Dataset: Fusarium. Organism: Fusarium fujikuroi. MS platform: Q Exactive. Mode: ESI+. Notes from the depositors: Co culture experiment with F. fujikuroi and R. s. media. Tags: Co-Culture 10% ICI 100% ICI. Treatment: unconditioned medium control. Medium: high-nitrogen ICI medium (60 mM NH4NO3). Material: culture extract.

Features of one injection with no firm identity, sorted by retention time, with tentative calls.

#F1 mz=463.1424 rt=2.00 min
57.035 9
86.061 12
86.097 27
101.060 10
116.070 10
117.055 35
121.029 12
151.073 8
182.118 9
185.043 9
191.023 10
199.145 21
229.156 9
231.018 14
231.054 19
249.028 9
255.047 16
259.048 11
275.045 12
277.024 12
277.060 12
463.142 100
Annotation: By mass alone: 117.055 C5H9O3+, 116.070 C5H10NO2+, 101.060 C5H9O2+, 86.097 C5H12N+, 86.061 C4H8NO+, 57.035 C3H5O+. Commonly read as 86.097 (leucine or isoleucine immonium), though other structures fit. Formula candidates: C15H31N2O10S2+ 0.14. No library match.

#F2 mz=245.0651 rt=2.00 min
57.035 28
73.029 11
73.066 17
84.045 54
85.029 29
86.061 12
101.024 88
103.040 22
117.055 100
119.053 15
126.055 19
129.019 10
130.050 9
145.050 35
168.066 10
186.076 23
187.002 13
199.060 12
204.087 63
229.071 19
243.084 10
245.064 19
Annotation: Ion formula probably C10H13O7+.
Fragment ions: 57.035 C3H5O+; 73.029 C3H5O2+; 73.066 C4H9O+; 85.029 C4H5O2+; 101.024 C4H5O3+; 103.040 C4H7O3+; 117.055 C5H9O3+; 129.019 C5H5O4+; 145.050 C6H9O4+; 199.060 C9H11O5+; 245.064 C10H13O7+ precursor

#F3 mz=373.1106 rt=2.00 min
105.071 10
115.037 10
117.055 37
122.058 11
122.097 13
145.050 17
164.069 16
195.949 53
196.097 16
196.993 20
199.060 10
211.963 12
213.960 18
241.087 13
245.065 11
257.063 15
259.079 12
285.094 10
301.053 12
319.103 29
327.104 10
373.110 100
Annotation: By mass alone: 122.097 C8H12N+, 117.055 C5H9O3+, 105.071 C8H9+. No formula scored well. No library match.
